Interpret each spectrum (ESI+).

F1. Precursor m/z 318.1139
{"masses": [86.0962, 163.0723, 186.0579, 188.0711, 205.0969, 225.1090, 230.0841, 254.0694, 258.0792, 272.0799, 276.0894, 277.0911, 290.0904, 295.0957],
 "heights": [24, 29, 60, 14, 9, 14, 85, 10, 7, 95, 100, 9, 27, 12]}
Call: Probably not a sample metabolite as such: calcium adduct ion, CaC16H22O4+. Elutes at 3.1 min.

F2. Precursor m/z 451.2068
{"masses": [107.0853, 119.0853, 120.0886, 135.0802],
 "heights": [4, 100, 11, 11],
 "ann": ["", "C9H11+", "", "C9H11O+"]}
Call: Ion formula probably C25H32NaO6+. This ion alone may not settle the call. Elutes at 6.8 min.

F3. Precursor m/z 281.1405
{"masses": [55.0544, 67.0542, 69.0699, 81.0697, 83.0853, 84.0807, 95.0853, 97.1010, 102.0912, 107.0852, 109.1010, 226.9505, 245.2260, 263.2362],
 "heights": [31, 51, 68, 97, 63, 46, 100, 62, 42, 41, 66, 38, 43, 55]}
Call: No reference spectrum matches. Candidate ion formulas, none certain: C15H22ClN2O+ (score 0.16, explains 85%). Small ions: 109.1010 C8H13+, 107.0852 C8H11+, 102.0912 C5H12NO+, 97.1010 C7H13+, 95.0853 C7H11+, 84.0807 C5H10N+, 83.0853 C6H11+, 81.0697 C6H9+, 69.0699 C5H9+, 67.0542 C5H7+, 55.0544 C4H7+. Possible markers: 84.0807 (lysine or pipecolate immonium). Elutes at 7.8 min.

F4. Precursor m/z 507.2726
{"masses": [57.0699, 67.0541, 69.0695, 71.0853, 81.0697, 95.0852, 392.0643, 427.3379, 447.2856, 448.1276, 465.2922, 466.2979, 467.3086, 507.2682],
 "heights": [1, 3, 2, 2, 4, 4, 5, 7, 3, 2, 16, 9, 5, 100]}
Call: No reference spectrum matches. Formula: undetermined. Small ions: 95.0852 C7H11+, 81.0697 C6H9+, 71.0853 C5H11+, 69.0695 C5H9+, 67.0541 C5H7+, 57.0699 C4H9+. Elutes at 7.8 min.

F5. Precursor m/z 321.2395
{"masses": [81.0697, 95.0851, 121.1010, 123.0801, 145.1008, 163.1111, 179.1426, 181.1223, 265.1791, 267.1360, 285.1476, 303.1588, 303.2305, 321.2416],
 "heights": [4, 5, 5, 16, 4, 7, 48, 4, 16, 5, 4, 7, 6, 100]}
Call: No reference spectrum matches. Formula: undetermined. Small ions: 121.1010 C9H13+, 95.0851 C7H11+, 81.0697 C6H9+. Elutes at 9.9 min.

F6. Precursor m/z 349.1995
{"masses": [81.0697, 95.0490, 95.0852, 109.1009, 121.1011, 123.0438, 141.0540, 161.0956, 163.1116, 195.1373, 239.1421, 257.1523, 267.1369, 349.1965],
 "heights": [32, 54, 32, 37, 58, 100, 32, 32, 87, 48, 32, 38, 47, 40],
 "ann": ["C6H9+", "C6H7O+", "C7H11+", "C8H13+", "C9H13+", "C7H7O2+", "C7H9O3+", "C11H13O+ (C9H16O4 lost)", "C11H15O+ (C9H14O4 lost)", "C12H19O2+ (C8H10O3 lost)", "C17H19O+ (C3H10O4 lost)", "C17H21O2+ (C3H8O3 lost)", "C18H19O2+ (C2H10O3 lost)", "C20H29O5+ precursor"]}
Call: Ion C20H29O5+, likely [M+H]+ of C20H28O5; structure open. Elutes at 10.1 min.

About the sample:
Organism or sample type: Alternaria
MS platform: Q Exactive
Run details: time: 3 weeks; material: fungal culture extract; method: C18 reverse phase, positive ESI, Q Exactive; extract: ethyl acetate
Study: Chemical and Genetic Fungal Diversity
Tags: LCMS, ALTERNARIA
